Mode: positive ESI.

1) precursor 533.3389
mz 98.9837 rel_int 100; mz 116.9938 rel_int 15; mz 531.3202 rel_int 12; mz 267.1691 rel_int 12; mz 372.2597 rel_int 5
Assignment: Best ion formula, uncertain: C24H55O8P2+. Estimated probability 0.60. tR 5.2 min.
Annotated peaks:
  98.9837 = H4O4P+

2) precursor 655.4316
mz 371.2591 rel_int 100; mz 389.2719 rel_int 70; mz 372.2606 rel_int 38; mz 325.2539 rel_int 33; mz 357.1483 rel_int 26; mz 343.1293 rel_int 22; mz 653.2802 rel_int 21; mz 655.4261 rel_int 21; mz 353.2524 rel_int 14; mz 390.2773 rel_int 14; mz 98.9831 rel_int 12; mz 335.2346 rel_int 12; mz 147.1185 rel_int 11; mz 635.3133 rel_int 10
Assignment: No confident match or formula. tR 5.2 min.

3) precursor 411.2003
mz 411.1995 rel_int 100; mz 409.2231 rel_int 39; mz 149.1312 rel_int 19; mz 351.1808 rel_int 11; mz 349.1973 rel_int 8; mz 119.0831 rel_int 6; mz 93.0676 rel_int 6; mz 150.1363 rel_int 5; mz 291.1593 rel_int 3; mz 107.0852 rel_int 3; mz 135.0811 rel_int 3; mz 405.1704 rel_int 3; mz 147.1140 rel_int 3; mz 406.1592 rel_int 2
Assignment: Likely formula C19H32O8 ([M+Na]+, ion C19H32NaO8+). Estimated probability 0.89. tR 5.2 min.
Annotated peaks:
  411.1995 = C19H32NaO8+ precursor
  351.1808 = C19H27O6+ (loss of H5NaO2)
  349.1973 = C18H30NaO5+ (loss of CH2O3)
  291.1593 = C17H23O4+
  149.1312 = C11H17+
  135.0811 = C9H11O+
  107.0852 = C8H11+

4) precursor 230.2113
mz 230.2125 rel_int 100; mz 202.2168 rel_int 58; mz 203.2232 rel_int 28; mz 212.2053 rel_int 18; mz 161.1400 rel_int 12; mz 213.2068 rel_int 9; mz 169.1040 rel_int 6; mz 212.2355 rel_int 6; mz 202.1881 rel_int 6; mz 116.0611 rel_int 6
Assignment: Ion formula C13H28NO2+; adduct and structure open. This scan alone may not settle the call. tR 5.2 min.

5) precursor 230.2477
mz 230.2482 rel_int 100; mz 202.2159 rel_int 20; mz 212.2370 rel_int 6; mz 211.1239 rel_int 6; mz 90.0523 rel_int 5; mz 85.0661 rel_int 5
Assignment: Likely formula C14H31NO ([M+H]+, ion C14H32NO+). Estimated probability 0.73. tR 5.2 min.
Annotated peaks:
  230.2482 = C14H32NO+ precursor
  212.2370 = C14H30N+ (loss of H2O)
  202.2159 = C12H28NO+ (loss of C2H4)

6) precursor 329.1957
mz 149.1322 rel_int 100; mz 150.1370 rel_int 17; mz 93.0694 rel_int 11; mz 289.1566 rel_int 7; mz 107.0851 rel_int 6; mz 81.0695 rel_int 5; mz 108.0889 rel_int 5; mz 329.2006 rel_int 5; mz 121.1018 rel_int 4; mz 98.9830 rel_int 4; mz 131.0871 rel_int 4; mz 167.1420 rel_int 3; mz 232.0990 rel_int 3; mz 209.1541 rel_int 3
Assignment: Likely formula C17H28O6 ([M+H]+, ion C17H29O6+). Class: Carboxylic acids and derivatives. Estimated probability 0.87. tR 5.2 min.
Annotated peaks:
  149.1322 = C11H17+
  121.1018 = C9H13+
  107.0851 = C8H11+
  93.0694 = C7H9+
  81.0695 = C6H9+

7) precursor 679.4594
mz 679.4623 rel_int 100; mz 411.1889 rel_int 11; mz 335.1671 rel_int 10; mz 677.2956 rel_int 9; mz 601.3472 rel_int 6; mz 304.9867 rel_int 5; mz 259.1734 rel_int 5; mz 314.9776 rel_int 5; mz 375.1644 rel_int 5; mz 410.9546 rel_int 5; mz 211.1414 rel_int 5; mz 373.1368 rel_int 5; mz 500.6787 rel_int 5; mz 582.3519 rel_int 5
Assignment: Best ion formula, uncertain: C33H68NaO12+. Another ion of the same compound would help confirm this. tR 5.2 min.

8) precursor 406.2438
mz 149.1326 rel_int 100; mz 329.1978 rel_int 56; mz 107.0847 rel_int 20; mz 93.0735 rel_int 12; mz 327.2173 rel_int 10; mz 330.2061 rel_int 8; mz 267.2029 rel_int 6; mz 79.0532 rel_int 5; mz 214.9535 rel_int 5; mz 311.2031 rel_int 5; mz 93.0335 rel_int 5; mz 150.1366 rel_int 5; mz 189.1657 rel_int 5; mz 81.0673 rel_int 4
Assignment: Best ion formula, uncertain: C19H36NO8+. This scan alone may not settle the call. Estimated probability 0.89. tR 5.3 min.
Annotated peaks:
  327.2173 = C18H31O5+ (loss of CH5NO3)
  149.1326 = C11H17+
  107.0847 = C8H11+
  93.0335 = C6H5O+
  79.0532 = C6H7+

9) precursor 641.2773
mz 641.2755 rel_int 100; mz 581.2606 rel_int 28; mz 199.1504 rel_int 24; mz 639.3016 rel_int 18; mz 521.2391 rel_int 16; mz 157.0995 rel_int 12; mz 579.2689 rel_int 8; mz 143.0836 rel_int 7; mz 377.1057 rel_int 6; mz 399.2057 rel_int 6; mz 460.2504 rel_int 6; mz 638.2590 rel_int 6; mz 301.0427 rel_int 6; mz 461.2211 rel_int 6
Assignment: Unassigned. tR 5.3 min.

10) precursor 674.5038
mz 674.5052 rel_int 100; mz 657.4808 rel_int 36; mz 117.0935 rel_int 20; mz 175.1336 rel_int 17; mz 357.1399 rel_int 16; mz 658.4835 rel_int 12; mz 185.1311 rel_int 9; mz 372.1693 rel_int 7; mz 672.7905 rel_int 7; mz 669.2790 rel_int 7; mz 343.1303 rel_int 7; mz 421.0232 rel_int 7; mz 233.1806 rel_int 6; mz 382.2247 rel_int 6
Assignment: Ion formula C33H72NO12+; adduct and structure open. This scan alone may not settle the call. tR 5.3 min.

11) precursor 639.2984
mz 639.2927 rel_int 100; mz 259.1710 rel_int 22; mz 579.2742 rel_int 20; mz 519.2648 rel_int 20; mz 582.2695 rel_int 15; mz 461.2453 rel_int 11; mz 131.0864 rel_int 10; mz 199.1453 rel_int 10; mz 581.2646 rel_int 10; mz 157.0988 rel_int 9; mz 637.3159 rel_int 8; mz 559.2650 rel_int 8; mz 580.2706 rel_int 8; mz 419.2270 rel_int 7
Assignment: Best ion formula, uncertain: C30H48NaO13+. This scan alone may not settle the call. tR 5.3 min.

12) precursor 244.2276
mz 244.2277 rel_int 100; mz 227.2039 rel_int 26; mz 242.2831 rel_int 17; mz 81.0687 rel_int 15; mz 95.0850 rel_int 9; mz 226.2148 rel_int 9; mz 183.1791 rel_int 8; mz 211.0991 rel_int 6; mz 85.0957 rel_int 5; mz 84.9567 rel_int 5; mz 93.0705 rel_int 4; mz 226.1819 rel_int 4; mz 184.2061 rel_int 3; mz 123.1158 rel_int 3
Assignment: Ion formula C14H30NO2+; adduct and structure open. tR 5.3 min.

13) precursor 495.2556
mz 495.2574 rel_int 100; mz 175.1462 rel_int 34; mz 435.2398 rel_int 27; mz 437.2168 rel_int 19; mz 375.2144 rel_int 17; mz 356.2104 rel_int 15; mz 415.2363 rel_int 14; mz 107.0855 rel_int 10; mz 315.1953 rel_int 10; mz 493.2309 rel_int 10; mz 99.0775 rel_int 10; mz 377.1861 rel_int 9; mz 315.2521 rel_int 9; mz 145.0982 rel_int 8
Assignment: Best ion formula, uncertain: C24H40NaO9+. This scan alone may not settle the call. tR 5.3 min.

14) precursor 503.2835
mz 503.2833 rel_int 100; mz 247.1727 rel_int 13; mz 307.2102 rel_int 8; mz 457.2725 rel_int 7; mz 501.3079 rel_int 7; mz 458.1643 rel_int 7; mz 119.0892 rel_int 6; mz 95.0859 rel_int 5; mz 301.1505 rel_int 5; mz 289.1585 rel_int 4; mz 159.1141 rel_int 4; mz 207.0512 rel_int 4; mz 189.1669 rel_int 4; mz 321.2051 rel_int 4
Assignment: Small ions: 95.0859 C7H11+. tR 5.3 min.

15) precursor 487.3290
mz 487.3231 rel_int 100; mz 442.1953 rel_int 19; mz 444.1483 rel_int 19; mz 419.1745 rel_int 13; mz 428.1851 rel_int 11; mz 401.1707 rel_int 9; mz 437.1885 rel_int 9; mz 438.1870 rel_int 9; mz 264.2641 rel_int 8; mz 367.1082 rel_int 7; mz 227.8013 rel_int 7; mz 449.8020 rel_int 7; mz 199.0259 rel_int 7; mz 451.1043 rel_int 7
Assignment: Unknown. tR 5.3 min.

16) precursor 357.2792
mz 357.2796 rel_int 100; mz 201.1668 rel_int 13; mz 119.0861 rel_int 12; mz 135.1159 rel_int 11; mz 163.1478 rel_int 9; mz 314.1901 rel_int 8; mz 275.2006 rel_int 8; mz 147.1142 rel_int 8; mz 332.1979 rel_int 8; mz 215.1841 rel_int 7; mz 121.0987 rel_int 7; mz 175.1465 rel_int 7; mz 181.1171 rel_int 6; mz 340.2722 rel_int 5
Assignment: Ion formula C24H37O2+; adduct and structure open. tR 5.4 min.

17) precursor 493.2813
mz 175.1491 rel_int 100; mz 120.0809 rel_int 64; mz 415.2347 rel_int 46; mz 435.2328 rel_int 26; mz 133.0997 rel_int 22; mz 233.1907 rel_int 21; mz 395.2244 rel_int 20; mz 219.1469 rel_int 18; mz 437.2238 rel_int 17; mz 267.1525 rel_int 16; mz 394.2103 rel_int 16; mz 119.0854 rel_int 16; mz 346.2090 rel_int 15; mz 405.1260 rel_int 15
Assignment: Losses from the precursor: C6H6 to 415.2347. Small ions: 120.0809 C8H10N+, 119.0854 C9H11+. tR 5.4 min.

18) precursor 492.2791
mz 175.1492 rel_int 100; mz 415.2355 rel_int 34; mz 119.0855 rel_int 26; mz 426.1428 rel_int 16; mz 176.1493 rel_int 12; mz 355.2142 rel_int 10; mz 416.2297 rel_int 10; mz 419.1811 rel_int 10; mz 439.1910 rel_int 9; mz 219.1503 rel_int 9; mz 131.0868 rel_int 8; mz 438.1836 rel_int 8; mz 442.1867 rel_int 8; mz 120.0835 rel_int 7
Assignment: Ion formula C23H42NO10+; adduct and structure open. This scan alone may not settle the call. tR 5.4 min.

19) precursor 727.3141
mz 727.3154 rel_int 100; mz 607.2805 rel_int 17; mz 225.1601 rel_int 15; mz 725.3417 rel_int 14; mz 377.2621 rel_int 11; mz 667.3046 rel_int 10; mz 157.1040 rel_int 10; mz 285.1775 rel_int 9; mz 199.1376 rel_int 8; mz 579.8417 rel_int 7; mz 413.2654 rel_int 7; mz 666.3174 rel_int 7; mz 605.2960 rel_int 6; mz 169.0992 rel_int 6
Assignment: Best ion formula, uncertain: C33H52NaO16+. Another ion of the same compound would help confirm this. tR 5.4 min.

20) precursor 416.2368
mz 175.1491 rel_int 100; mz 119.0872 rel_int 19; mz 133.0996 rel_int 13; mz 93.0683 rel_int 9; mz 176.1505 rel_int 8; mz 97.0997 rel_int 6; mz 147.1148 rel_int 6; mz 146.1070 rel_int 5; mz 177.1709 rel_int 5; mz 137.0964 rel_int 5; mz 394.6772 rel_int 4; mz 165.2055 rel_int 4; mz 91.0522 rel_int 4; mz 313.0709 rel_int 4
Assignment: Best ion formula, uncertain: C23H34N3O2S+. This scan alone may not settle the call. tR 5.4 min.

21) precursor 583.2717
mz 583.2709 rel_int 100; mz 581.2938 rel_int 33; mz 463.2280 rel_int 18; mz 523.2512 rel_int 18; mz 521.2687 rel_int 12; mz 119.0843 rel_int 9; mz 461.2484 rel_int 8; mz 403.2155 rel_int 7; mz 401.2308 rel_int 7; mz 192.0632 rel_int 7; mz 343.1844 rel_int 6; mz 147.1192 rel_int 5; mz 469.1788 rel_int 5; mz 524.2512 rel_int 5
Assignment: Best ion formula, uncertain: C27H44NaO12+. Estimated probability 0.60. tR 5.5 min.
Annotated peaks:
  583.2709 = C27H44NaO12+ precursor
  523.2512 = C25H40NaO10+ (loss of C2H4O2)
  521.2687 = C26H42NaO9+ (loss of CH2O3)
  463.2280 = C23H36NaO8+
  461.2484 = C24H38NaO7+
  403.2155 = C16H35O11+
  119.0843 = C9H11+

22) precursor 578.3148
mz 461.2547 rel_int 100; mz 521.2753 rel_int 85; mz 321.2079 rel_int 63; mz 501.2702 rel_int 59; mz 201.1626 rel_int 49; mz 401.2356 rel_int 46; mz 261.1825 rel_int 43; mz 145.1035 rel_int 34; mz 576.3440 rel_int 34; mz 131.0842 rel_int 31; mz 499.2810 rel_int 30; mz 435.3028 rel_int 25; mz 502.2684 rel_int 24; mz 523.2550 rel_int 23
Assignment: Best ion formula, uncertain: C27H48NO12+. This scan alone may not settle the call. tR 5.5 min.

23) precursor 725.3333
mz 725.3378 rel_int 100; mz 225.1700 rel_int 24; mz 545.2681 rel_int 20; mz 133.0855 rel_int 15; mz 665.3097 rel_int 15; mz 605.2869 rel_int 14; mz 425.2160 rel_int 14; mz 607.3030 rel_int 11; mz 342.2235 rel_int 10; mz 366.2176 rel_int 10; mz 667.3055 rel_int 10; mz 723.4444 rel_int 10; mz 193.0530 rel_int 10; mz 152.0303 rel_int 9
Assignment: Best ion formula, uncertain: C34H54NaO15+. This scan alone may not settle the call. tR 5.5 min.

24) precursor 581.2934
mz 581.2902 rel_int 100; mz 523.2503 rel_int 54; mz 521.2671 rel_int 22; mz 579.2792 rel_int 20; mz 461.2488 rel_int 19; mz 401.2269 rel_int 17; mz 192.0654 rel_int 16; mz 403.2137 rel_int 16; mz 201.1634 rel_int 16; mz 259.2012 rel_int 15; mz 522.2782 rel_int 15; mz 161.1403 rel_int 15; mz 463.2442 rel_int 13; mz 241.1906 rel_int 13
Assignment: Best ion formula, uncertain: C30H45O11+. This scan alone may not settle the call. tR 5.5 min.

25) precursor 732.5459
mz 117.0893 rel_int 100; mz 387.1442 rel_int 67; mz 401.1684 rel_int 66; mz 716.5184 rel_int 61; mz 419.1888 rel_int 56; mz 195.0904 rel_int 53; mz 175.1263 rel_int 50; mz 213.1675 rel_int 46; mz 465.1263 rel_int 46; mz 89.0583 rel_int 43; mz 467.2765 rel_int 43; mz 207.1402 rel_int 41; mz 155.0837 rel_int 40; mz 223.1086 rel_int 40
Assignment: Best ion formula, uncertain: C36H78NO13+. This scan alone may not settle the call. Some main peaks are unassigned, so the spectrum may be mixed. tR 5.5 min.

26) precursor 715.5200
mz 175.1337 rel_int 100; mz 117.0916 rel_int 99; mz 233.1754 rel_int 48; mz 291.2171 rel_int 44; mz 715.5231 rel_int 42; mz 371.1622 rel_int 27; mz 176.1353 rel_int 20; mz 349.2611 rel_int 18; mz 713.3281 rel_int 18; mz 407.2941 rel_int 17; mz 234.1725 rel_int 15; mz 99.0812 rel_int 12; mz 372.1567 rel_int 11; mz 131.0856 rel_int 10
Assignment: Tentatively PPG (12), CC(O)COC(C)COC(C)COC(C)COC(C)COC(C)COC(C)COC(C)COC(C)COC(C)COC(C)COC(C)CO (C36H74O13, [M+H]+). tR 5.6 min.

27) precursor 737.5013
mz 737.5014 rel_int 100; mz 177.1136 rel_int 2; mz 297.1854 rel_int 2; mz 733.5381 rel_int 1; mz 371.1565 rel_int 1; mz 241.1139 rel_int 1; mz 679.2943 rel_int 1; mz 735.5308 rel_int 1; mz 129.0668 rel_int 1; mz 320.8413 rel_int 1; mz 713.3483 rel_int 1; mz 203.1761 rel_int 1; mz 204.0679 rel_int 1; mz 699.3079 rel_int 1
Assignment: Best ion formula, uncertain: C36H74NaO13+. Another ion of the same compound would help confirm this. tR 5.6 min.

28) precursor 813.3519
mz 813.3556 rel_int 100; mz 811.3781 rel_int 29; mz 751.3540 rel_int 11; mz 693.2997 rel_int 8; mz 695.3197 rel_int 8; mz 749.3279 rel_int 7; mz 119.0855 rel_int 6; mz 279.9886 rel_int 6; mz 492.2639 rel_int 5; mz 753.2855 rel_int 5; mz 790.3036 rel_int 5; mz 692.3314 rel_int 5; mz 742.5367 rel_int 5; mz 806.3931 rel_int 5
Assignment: Small ions: 119.0855 C9H11+. tR 5.6 min.

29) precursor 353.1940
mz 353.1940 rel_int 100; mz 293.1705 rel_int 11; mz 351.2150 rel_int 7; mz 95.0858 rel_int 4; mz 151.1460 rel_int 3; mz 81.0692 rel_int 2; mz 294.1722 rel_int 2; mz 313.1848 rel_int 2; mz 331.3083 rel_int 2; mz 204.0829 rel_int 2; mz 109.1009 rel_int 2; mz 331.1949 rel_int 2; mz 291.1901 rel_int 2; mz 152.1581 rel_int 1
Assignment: Best ion formula, uncertain: C17H30NaO6+. tR 5.6 min.

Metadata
Organism or sample type: Homo sapiens
Acquired on: maXis
Study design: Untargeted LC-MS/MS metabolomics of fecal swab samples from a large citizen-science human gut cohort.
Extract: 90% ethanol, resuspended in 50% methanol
Clinical group: unhealthy (not otherwise specified)
Material: feces
Title: AmericanGut3K dataset
